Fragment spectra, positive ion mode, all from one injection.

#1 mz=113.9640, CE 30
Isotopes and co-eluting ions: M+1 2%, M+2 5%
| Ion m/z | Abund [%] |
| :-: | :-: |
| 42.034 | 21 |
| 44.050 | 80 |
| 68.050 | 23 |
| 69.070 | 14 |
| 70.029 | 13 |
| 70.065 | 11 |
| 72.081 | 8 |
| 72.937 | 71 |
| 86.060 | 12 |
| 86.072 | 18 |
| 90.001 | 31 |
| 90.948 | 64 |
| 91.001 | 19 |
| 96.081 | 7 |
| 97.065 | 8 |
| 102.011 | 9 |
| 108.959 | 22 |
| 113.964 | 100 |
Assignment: Likely iron adduct ion: FeC2H4NO+. RT = 299 s

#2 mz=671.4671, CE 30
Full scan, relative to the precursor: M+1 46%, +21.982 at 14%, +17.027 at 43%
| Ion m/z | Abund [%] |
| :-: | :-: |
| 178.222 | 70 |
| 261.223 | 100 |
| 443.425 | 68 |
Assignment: Assigned ions: 443.425 C31H55O+, 261.223 C18H29O+. Likely the lipid PA 34:2;O (C37H69O9P, [M+H-H2O]+). RT = 299 s

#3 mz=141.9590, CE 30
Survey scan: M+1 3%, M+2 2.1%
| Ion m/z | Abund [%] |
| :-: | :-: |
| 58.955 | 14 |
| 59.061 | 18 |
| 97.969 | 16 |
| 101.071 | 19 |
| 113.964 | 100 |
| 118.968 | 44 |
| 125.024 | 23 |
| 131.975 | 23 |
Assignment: Likely inorganic or metal-containing ion. RT = 299 s

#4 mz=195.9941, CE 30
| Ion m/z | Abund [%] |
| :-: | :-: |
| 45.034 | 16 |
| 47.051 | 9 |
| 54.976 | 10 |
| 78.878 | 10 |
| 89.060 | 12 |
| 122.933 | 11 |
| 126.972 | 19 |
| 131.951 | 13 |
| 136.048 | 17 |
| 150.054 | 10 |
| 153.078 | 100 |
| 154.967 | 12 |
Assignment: Not annotated. RT = 299 s

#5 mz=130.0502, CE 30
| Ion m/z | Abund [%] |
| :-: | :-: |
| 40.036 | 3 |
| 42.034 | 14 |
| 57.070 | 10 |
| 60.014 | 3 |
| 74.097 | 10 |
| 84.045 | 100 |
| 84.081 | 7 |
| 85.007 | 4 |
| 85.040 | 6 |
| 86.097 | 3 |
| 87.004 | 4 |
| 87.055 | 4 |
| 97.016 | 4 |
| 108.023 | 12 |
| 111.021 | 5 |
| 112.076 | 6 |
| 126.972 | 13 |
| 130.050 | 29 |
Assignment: Mass differences fit CH2O2 to 84.045. Fragments: 84.045 C4H6NO+, 42.034 C2H4N+. Likely Pyroglutamic acid, O=C1CCC(C(=O)O)N1 (C5H7NO3, [M+H]+). The spectrum may be mixed. RT = 299 s.
Possible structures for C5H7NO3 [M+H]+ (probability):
- Pyroglutamic acid, O=C1CCC(C(=O)O)N1, p=0.72
- not listed, p=0.28

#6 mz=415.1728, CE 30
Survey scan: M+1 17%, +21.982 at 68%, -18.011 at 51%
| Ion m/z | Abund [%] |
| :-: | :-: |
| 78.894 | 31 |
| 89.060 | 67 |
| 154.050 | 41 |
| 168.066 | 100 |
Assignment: Best ion formula, uncertain: C18H27N2O9+. This ion alone may not settle the call. RT = 299 s

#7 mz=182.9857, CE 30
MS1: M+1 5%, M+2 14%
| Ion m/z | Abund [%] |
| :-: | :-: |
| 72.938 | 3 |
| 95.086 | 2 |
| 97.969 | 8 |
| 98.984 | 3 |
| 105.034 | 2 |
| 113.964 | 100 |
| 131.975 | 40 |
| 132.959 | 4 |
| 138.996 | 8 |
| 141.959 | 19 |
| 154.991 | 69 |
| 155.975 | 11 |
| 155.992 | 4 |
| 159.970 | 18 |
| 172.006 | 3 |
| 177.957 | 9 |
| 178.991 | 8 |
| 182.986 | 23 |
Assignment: Likely inorganic or metal-containing ion. RT = 299 s

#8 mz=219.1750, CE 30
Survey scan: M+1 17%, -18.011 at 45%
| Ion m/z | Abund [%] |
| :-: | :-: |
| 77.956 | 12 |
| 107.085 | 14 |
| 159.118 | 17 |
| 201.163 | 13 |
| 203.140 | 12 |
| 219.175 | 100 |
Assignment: Fragments: 159.118 C12H15+, 107.085 C8H11+. Ion formula C15H23O+; adduct and structure open. RT = 300 s

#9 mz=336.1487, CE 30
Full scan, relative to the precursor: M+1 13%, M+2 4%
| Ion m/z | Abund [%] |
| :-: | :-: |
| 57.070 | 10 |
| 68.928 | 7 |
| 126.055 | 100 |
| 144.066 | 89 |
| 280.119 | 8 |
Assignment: Tentative formulas, best first: C14H26NO6S+ (80% of fragment height). Top candidate: [M+H]+ of C14H25NO6S. Under C14H26NO6S+: fragments: 144.066 C6H10NO3+, 126.055 C6H8NO2+, 57.070 C4H9+. RT = 300 s

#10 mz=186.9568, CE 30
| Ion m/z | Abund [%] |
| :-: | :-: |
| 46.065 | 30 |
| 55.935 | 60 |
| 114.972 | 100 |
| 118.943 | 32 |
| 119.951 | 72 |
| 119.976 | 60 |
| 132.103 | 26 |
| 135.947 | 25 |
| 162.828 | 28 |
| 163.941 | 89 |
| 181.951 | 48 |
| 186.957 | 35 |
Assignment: Likely inorganic or metal-containing ion. RT = 300 s

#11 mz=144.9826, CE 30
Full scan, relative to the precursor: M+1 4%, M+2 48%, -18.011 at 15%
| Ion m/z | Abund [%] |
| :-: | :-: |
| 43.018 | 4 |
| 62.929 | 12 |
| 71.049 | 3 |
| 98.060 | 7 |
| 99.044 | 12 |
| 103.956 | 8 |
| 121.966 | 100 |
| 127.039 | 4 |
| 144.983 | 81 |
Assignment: Likely inorganic or metal-containing ion. RT = 300 s

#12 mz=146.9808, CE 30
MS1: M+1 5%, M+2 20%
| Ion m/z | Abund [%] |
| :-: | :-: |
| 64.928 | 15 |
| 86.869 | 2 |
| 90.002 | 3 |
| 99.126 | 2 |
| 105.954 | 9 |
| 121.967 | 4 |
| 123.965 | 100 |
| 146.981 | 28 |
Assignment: Likely magnesium adduct ion: MgC2H4N2O2Cl+. RT = 300 s

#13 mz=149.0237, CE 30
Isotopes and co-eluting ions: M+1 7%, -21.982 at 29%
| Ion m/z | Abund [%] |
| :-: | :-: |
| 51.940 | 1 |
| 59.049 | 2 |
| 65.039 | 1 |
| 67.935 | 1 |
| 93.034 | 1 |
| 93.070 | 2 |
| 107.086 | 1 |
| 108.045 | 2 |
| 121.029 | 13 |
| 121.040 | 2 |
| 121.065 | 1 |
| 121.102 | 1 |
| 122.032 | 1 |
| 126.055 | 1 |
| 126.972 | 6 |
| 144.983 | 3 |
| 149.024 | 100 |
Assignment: Mass differences fit CO to 121.029. Ion formula C8H5O3+; adduct and structure open. RT = 300 s

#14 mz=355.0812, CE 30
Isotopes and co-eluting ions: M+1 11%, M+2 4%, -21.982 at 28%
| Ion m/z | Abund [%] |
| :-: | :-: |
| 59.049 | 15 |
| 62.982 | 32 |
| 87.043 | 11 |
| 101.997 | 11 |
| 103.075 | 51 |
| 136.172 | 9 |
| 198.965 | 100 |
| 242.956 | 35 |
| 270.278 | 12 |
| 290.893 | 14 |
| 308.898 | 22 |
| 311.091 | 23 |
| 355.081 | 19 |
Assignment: Mass differences fit CO2 to 311.091. By mass alone: 59.049 C3H7O+. RT = 302 s

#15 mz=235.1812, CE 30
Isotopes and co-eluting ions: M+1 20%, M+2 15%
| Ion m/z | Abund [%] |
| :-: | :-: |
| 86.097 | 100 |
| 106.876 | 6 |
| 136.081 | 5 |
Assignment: Ion C14H23N2O+, likely [M+H]+ of C14H22N2O; structure open. RT = 302 s

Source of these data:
MS platform: Thermo Orbitrap Exploris 120
Study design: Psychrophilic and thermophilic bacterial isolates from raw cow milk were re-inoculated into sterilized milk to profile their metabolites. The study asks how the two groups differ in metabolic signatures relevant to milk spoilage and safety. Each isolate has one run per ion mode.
Strain: isolate FR1
Treatment: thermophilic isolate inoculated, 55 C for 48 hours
Material: sterilized milk culture
Method: positive ion mode
Group: thermophile
Data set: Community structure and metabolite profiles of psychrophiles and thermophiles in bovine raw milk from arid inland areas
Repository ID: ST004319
